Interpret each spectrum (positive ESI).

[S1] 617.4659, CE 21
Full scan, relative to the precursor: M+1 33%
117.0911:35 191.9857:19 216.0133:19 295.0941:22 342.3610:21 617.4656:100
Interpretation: Tentative composition C30H66NO11+. What was isolated is the M+1 isotope of that ion. Eluted at 2.4 min.

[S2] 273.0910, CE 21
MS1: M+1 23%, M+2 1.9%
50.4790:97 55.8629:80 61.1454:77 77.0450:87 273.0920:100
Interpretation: Tentative composition C19H13O2+. A better scan would help confirm this. Some main peaks are unassigned, so the spectrum may be mixed. Eluted at 2.4 min.

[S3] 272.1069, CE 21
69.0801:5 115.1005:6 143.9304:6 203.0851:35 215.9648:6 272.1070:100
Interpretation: Tentative composition C19H14NO+. Eluted at 2.5 min.
Assigned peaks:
272.1070 C19H14NO+ (precursor)
203.0851 C16H11+ (C3H3NO lost)

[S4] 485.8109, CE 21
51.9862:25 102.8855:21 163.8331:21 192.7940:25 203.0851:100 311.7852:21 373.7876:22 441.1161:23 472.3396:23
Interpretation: Likely inorganic or metal-containing ion. A better scan would help confirm this. Eluted at 2.5 min.

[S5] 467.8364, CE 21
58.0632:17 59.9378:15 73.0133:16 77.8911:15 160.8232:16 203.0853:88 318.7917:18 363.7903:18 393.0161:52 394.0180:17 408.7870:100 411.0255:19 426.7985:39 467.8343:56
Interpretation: Likely inorganic or metal-containing ion. Eluted at 2.5 min.

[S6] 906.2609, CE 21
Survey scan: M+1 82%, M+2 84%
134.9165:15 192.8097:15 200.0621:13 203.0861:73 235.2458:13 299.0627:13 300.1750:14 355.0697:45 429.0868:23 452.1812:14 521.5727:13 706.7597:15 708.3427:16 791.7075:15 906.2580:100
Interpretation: Likely siloxane background ion. A better scan would help confirm this. Eluted at 2.5 min.

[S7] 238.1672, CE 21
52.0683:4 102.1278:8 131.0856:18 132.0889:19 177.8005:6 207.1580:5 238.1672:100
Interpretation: Ion formula C18H21+; adduct and structure open. What was isolated is the M+1 isotope of that ion. Eluted at 2.6 min.

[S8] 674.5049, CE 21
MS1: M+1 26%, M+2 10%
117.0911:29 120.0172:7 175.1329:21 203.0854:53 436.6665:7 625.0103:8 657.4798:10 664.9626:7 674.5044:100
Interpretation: [M+NH4]+ of C33H68O12, probably PPG (11), CC(O)COC(C)COC(C)COC(C)COC(C)COC(C)COC(C)COC(C)COC(C)COC(C)COC(C)CO. Class: Organooxygen compounds. Eluted at 2.6 min.
Possible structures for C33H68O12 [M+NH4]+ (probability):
PPG (11), CC(O)COC(C)COC(C)COC(C)COC(C)COC(C)COC(C)COC(C)COC(C)COC(C)COC(C)CO, p=0.88
other, p=0.12
Assigned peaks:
674.5044 C33H72NO12+ (precursor)
657.4798 C33H69O12+ (NH3 lost)
203.0854 C16H11+
175.1329 C9H19O3+
117.0911 C6H13O2+

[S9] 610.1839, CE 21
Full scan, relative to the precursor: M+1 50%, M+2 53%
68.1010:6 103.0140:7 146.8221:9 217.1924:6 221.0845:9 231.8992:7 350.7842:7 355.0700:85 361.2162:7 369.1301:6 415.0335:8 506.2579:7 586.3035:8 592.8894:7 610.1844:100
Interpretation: Likely siloxane background ion. A better scan would help confirm this. Eluted at 2.6 min.

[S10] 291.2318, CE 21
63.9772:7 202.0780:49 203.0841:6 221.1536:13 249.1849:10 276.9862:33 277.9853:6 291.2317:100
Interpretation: Tentative composition C19H31O2+. A better scan would help confirm this. The spectrum may be mixed. Eluted at 2.6 min.

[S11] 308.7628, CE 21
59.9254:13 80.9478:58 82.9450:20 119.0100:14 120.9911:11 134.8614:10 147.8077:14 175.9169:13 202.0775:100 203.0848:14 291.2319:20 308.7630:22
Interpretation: Likely inorganic or metal-containing ion. A better scan would help confirm this. The spectrum may be mixed. Eluted at 2.6 min.

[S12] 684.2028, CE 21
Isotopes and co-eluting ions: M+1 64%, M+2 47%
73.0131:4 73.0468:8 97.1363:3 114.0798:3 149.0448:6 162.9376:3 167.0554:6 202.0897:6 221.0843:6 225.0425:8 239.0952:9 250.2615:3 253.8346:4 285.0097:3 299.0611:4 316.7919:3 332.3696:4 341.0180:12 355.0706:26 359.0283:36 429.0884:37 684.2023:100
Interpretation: Likely siloxane background ion. Eluted at 2.7 min.

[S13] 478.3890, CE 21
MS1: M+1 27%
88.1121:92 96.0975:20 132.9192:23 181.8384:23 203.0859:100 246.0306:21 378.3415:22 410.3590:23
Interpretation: Tentative composition C29H52NO4+. Eluted at 2.7 min.

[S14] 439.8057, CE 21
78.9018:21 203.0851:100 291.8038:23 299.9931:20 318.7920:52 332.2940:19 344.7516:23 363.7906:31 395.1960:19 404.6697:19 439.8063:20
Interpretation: Likely inorganic or metal-containing ion. A better scan would help confirm this. Eluted at 2.7 min.

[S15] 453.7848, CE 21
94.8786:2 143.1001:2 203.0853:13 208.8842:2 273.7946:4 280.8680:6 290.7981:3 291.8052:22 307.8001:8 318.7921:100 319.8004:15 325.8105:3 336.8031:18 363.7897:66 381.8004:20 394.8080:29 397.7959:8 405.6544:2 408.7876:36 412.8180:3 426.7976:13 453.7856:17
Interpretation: Likely inorganic or metal-containing ion. The spectrum may be mixed. Eluted at 2.7 min.

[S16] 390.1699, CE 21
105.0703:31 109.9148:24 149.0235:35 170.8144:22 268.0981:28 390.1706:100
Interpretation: Tentative composition C24H24NO4+. Eluted at 2.7 min.

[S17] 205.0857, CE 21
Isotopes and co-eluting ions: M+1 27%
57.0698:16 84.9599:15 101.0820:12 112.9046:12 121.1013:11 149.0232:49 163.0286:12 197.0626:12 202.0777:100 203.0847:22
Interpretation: Tentative composition C12H13O3+. Eluted at 2.8 min.

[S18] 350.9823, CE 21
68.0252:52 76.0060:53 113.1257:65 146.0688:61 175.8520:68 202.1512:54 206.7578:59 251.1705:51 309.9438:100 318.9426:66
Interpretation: Likely inorganic or metal-containing ion. A better scan would help confirm this. Eluted at 2.8 min.

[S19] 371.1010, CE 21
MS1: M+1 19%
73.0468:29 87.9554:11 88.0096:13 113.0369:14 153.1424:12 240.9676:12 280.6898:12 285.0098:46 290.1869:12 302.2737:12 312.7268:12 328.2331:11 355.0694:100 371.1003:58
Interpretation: Likely siloxane background ion. A better scan would help confirm this. Eluted at 2.8 min.

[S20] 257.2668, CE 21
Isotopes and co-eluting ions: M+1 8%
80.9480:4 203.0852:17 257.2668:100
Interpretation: Tentative composition C16H34NO+. What was isolated is the M+1 isotope of that ion. Eluted at 2.8 min.

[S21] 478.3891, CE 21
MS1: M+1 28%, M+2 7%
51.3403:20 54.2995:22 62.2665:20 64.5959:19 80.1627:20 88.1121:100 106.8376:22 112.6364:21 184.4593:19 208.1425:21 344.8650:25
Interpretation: Tentative composition C29H52NO4+. Some main peaks are unassigned, so the spectrum may be mixed. Eluted at 2.8 min.

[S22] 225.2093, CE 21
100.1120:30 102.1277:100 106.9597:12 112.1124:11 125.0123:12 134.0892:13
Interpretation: No confident match or formula. The spectrum may be mixed. Eluted at 2.8 min.

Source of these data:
Species: Homo sapiens; human cytomegalovirus
MS platform: Thermo Orbitrap Exploris 240
Sample: time: 72 hours post infection; method: positive mode, reversed phase C18; treatment: HCMV infection with vehicle (water); strain: primary human foreskin fibroblasts (HFF); material: cultured primary fibroblast cells; chromatography: Reversed phase; Phenomenex Kinetex C18 (100 x 2.1mm,2.6um)
Data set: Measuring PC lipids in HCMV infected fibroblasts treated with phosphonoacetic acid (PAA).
